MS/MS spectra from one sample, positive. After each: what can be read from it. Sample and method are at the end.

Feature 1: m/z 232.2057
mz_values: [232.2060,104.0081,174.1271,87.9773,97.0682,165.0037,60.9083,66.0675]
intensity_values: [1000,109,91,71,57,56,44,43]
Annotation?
Composition C16H26N+; not identified further. This scan alone may not settle the call. Retention 541 s.

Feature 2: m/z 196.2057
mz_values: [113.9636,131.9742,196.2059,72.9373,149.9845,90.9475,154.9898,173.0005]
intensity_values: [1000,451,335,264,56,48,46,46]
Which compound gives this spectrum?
Reads as inorganic or metal-containing ion. Estimated probability 0.80. Retention 544 s.

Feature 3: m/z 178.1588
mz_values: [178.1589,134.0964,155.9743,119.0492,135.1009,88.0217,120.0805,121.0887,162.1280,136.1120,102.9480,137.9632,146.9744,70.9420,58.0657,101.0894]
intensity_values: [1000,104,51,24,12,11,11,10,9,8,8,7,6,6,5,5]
ion: ["C12H20N+ (precursor)","C9H12N+ (C3H8 lost)",null,null,null,null,"C8H10N+ (C4H10 lost)",null,"C11H16N+ (CH4 lost)","C9H14N+ (C3H6 lost)",null,null,null,null,"C3H8N+ (C9H12 lost)",null]
Annotation?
C12H20N+; most likely C12H19N as [M+H]+. No structure assigned. Estimated probability 0.71. Retention 544 s.

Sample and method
Species: Rattus norvegicus
Acquired on: Q Exactive
Preparation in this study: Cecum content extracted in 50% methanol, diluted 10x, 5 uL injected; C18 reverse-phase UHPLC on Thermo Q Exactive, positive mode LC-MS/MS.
Study design: Rat cecum samples from two sites (MI and NY) were profiled by untargeted metabolomics as part of a study mapping gene-microbiome interactions and their effect on the microbiome and metabolome. Samples are run in plates together with blanks, washes and standard mixes.
This injection: method: C18 reverse phase, positive mode, Q Exactive; material: cecum; setting: site NY; extract: 50% MeOH
Project: CMI - SEED - Cecum Metabolomics
Repository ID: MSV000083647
